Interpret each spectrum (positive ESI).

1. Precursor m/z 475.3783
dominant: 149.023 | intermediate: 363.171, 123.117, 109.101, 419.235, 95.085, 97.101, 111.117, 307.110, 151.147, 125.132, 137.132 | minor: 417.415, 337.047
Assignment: C30H51O4+; most likely C30H50O4 as [M+H]+. No structure assigned. Elutes at 3184 s.
Possible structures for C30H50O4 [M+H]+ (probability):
0.08 Diundecyl phthalate, CCCCCCCCCCCOC(=O)c1ccccc1C(=O)OCCCCCCCCCCC
0.06 2-docosoxycarbonylbenzoic acid, CCCCCCCCCCCCCCCCCCCCCCOC(=O)c1ccccc1C(=O)O
0.86 something else
Peak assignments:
151.147 C11H19+
149.023 C8H5O3+
137.132 C10H17+
125.132 C9H17+
123.117 C9H15+
111.117 C8H15+
109.101 C8H13+
97.101 C7H13+
95.085 C7H11+

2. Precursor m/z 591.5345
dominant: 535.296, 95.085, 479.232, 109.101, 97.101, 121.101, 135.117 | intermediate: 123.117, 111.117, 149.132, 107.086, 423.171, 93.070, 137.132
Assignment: The ion is C38H71O4+. Likely class: Glycerolipids. Elutes at 3185 s.
Peak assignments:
149.132 C11H17+
137.132 C10H17+
135.117 C10H15+
123.117 C9H15+
121.101 C9H13+
111.117 C8H15+
109.101 C8H13+
107.086 C8H11+
97.101 C7H13+
95.085 C7H11+
93.070 C7H9+

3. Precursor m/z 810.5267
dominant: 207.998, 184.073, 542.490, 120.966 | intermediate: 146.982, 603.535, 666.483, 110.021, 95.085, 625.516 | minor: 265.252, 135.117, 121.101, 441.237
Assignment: Tentatively the lipid PS 36:2 (C42H78NO10P, [M+Na]+). Elutes at 3200 s.
Peak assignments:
265.252 C18H33O+
207.998 C3H8NNaO6P+
146.982 C2H5NaO4P+
110.021 C3H5NNaO2+
95.085 C7H11+

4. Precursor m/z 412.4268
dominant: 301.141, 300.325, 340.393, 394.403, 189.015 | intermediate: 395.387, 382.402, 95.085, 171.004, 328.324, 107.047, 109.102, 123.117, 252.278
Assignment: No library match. Formula: undetermined. By mass alone: 123.117 C9H15+, 95.085 C7H11+. Elutes at 3204 s.

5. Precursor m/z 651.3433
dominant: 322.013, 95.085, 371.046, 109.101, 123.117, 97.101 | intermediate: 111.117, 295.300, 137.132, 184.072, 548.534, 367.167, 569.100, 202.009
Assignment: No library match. Formula: undetermined. By mass alone: 137.132 C10H17+, 123.117 C9H15+, 111.117 C8H15+, 109.101 C8H13+, 97.101 C7H13+, 95.085 C7H11+. Elutes at 3206 s.

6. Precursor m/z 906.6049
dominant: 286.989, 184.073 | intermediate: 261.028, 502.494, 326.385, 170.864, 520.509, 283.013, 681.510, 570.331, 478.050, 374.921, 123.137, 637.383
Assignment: Best ion formula, uncertain: C47H89NO13P+. Elutes at 3207 s.
Peak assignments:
520.509 C34H66NO2+
184.073 C5H15NO4P+

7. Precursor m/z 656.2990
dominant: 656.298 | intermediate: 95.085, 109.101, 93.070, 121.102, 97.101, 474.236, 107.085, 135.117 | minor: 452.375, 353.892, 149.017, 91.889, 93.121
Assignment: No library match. Formula: undetermined. By mass alone: 135.117 C10H15+, 121.102 C9H13+, 109.101 C8H13+, 107.085 C8H11+, 97.101 C7H13+, 95.085 C7H11+, 93.070 C7H9+. Elutes at 3217 s.

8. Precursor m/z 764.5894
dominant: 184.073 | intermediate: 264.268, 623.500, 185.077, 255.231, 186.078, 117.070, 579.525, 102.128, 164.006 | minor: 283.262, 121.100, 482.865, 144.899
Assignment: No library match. Formula: undetermined. By mass alone: 117.070 C9H9+, 102.128 C6H16N+. Elutes at 3221 s.

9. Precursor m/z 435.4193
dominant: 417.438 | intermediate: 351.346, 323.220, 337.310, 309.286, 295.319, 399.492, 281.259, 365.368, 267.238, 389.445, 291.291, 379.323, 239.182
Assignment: The ion is C29H55O2+. This scan alone may not settle the call. Some main peaks are unassigned, so the spectrum may be mixed. Elutes at 3228 s.

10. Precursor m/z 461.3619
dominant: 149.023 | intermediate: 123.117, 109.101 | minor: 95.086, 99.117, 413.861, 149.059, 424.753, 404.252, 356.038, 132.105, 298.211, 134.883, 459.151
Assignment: [M+H]+ of C29H48O4; a weak lead is 1-O-decyl 2-O-(9-methyldecyl) benzene-1,2-dicarboxylate, CCCCCCCCCCOC(=O)c1ccccc1C(=O)OCCCCCCCCC(C)C or something close to it. Likely class: Benzene and substituted derivatives. Elutes at 3229 s.
Possible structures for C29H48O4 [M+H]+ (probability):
0.25 1-O-decyl 2-O-undecyl benzene-1,2-dicarboxylate, CCCCCCCCCCCOC(=O)c1ccccc1C(=O)OCCCCCCCCCC
0.04 CCCCCCCCCCCCCCOC(=O)c1ccccc1C(=O)OC(C(C)C)C(C)C
0.03 2-O-heptan-2-yl 1-O-tetradecyl benzene-1,2-dicarboxylate, CCCCCCCCCCCCCCOC(=O)c1ccccc1C(=O)OC(C)CCCCC
0.03 1-O-decyl 2-O-(9-methyldecyl) benzene-1,2-dicarboxylate, CCCCCCCCCCOC(=O)c1ccccc1C(=O)OCCCCCCCCC(C)C
0.65 something else
Peak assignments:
149.023 C8H5O3+
123.117 C9H15+
109.101 C8H13+
95.086 C7H11+

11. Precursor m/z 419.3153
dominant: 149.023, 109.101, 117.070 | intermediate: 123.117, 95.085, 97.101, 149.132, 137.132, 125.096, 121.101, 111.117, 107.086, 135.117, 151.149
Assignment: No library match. Formula candidates: C26H43O4+, score 0.87. If C26H43O4+: main product ions: 151.149 C11H19+, 149.132 C11H17+, 149.023 C8H5O3+, 137.132 C10H17+, 135.117 C10H15+, 125.096 C8H13O+, 123.117 C9H15+, 121.101 C9H13+, 117.070 C9H9+, 111.117 C8H15+, 109.101 C8H13+, 107.086 C8H11+, 97.101 C7H13+, 95.085 C7H11+. Elutes at 3233 s.

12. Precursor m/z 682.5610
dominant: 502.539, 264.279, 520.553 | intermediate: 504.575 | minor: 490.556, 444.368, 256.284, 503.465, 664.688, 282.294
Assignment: Likely inorganic or metal-containing ion. Elutes at 3239 s.

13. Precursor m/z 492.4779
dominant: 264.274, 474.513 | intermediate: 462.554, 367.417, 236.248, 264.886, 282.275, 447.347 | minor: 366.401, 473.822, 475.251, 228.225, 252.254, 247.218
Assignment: Best ion formula, uncertain: C32H62NO2+. Some main peaks are unassigned, so the spectrum may be mixed. Elutes at 3241 s.

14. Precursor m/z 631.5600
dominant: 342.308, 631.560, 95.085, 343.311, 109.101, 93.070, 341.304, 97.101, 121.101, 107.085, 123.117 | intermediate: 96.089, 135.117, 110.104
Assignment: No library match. Formula: undetermined. By mass alone: 135.117 C10H15+, 123.117 C9H15+, 121.101 C9H13+, 109.101 C8H13+, 107.085 C8H11+, 97.101 C7H13+, 95.085 C7H11+, 93.070 C7H9+. Elutes at 3258 s.

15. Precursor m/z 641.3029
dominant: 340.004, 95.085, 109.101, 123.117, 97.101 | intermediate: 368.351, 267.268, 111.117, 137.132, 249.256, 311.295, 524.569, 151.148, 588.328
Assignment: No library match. Formula: undetermined. By mass alone: 151.148 C11H19+, 137.132 C10H17+, 123.117 C9H15+, 111.117 C8H15+, 109.101 C8H13+, 97.101 C7H13+, 95.085 C7H11+. Elutes at 3263 s.

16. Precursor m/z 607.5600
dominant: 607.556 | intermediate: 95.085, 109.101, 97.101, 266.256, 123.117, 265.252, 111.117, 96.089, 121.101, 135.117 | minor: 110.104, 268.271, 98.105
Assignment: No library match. Formula: undetermined. By mass alone: 135.117 C10H15+, 123.117 C9H15+, 121.101 C9H13+, 111.117 C8H15+, 109.101 C8H13+, 97.101 C7H13+, 95.085 C7H11+. Elutes at 3264 s.

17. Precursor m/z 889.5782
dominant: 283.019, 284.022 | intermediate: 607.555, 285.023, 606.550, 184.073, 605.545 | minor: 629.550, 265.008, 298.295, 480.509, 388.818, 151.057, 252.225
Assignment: The ion is C47H86O13P+. This ion alone may not settle the call. Elutes at 3272 s.

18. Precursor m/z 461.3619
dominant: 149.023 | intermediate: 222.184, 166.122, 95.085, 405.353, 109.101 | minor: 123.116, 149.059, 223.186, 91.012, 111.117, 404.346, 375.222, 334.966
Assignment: Best ion formula, uncertain: C29H49O4+. Elutes at 3296 s.
Possible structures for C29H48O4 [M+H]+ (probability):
0.16 1-O-decyl 2-O-undecyl benzene-1,2-dicarboxylate, CCCCCCCCCCCOC(=O)c1ccccc1C(=O)OCCCCCCCCCC
0.08 1-O-decyl 2-O-(9-methyldecyl) benzene-1,2-dicarboxylate, CCCCCCCCCCOC(=O)c1ccccc1C(=O)OCCCCCCCCC(C)C
0.05 2-O-(8-methylnonyl) 1-O-undecyl benzene-1,2-dicarboxylate, CCCCCCCCCCCOC(=O)c1ccccc1C(=O)OCCCCCCCC(C)C
0.03 CCCCCCCCCCCCCCOC(=O)c1ccccc1C(=O)OC(C)CCC(C)C
0.68 something else
Peak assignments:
149.059 C9H9O2+
149.023 C8H5O3+
123.116 C9H15+
109.101 C8H13+
95.085 C7H11+

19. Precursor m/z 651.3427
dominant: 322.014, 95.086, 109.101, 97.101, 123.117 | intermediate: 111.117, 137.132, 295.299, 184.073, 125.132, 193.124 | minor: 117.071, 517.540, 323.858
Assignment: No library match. Formula: undetermined. By mass alone: 137.132 C10H17+, 125.132 C9H17+, 123.117 C9H15+, 111.117 C8H15+, 109.101 C8H13+, 97.101 C7H13+, 95.086 C7H11+. Elutes at 3298 s.

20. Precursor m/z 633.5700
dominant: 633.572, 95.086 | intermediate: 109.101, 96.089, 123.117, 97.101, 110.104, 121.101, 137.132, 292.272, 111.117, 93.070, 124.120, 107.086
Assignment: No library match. Formula: undetermined. By mass alone: 137.132 C10H17+, 123.117 C9H15+, 121.101 C9H13+, 111.117 C8H15+, 109.101 C8H13+, 107.086 C8H11+, 97.101 C7H13+, 95.086 C7H11+, 93.070 C7H9+. Elutes at 3300 s.

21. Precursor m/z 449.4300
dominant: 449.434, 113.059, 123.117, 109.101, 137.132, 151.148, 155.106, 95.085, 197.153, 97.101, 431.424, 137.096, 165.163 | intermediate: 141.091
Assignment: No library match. Formula: undetermined. By mass alone: 165.163 C12H21+, 151.148 C11H19+, 141.091 C8H13O2+, 137.132 C10H17+, 123.117 C9H15+, 109.101 C8H13+, 97.101 C7H13+, 95.085 C7H11+. Elutes at 3304 s.

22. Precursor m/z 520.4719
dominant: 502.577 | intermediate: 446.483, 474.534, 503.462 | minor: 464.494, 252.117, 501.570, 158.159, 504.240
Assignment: The ion is C33H62NO3+. This scan alone may not settle the call. Some main peaks are unassigned, so the spectrum may be mixed. Elutes at 3307 s.

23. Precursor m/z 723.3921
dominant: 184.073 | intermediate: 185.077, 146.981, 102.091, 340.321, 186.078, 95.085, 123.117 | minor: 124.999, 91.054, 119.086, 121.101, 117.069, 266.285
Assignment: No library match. Formula: undetermined. By mass alone: 123.117 C9H15+, 102.091 C5H12NO+, 95.085 C7H11+. Elutes at 3318 s.

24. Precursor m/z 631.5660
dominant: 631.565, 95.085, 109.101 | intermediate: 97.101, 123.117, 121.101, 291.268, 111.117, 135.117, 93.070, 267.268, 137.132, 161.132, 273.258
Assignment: Best ion formula, uncertain: C41H75O4+. Elutes at 3320 s.
Peak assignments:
631.565 C41H75O4+ precursor
291.268 C20H35O+
273.258 C20H33+
267.268 C18H35O+
161.132 C12H17+
137.132 C10H17+
135.117 C10H15+
123.117 C9H15+
121.101 C9H13+
111.117 C8H15+
109.101 C8H13+
97.101 C7H13+
95.085 C7H11+
93.070 C7H9+

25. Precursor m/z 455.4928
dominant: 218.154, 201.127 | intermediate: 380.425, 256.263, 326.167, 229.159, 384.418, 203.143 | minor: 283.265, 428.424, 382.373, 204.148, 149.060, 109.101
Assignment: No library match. Formula candidates: C29H63N2O+, score 0.72. The first would be C29H62N2O as [M+H]+. If C29H63N2O+: peaks explained: 384.418 C25H54NO+, 380.425 C26H54N+, 256.263 C16H34NO+. Elutes at 3337 s.

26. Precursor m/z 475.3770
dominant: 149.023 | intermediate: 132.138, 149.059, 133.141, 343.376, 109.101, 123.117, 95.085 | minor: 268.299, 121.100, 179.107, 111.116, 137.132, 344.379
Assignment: C30H51O4+; most likely C30H50O4 as [M+H]+. No structure assigned. Likely class: Benzene and substituted derivatives. Elutes at 3356 s.
Possible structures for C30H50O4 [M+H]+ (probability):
0.22 Diundecyl phthalate, CCCCCCCCCCCOC(=O)c1ccccc1C(=O)OCCCCCCCCCCC
0.04 1-O-decyl 2-O-dodecyl benzene-1,2-dicarboxylate, CCCCCCCCCCCCOC(=O)c1ccccc1C(=O)OCCCCCCCCCC
0.74 something else
Peak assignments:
179.107 C11H15O2+
149.059 C9H9O2+
149.023 C8H5O3+
123.117 C9H15+
121.100 C9H13+
109.101 C8H13+
95.085 C7H11+

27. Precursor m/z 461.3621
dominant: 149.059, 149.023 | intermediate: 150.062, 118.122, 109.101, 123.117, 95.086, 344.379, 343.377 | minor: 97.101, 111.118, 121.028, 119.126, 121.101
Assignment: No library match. Formula candidates: C29H49O4+, score 0.64. If C29H49O4+: fragments: 149.059 C9H9O2+, 149.023 C8H5O3+, 123.117 C9H15+, 121.028 C7H5O2+, 109.101 C8H13+, 97.101 C7H13+, 95.086 C7H11+. Elutes at 3360 s.

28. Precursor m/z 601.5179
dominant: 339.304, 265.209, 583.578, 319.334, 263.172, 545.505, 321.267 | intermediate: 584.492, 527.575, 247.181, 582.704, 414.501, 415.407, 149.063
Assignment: The ion is C39H69O4+. This scan alone may not settle the call. Elutes at 3367 s.

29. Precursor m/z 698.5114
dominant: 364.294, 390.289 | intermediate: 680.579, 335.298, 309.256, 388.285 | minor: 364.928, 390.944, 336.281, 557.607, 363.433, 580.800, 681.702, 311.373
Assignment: Best ion formula, uncertain: C39H73NO7P+. Elutes at 3370 s.

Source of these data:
Sample origin: Homo sapiens
Acquired on: LTQ Orbitrap Velos
Preparation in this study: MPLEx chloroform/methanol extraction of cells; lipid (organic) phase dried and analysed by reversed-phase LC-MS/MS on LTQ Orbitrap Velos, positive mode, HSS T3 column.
Method: lipidomics, positive mode, LC-MS/MS, LTQ Orbitrap Velos
Treatment: mock infection
Material: primary human airway epithelial cells
Time: 48 h
Extract: MPLEx chloroform/methanol, lipid phase
Title: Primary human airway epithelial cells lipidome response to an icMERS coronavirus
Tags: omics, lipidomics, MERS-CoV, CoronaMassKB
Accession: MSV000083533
